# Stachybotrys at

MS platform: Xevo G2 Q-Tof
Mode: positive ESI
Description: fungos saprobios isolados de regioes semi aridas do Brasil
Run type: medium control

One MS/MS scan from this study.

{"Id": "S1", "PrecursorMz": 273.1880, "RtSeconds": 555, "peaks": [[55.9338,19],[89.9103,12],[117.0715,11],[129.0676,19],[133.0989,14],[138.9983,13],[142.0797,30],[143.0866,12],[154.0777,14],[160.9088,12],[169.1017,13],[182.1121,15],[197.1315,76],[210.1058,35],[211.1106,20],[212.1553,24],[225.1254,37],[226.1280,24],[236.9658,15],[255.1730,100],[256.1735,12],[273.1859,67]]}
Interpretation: Tentatively Galaxolidone, CC1COC(=O)c2cc3c(cc21)C(C)(C)C(C)C3(C)C (C18H24O2, [M+H]+).
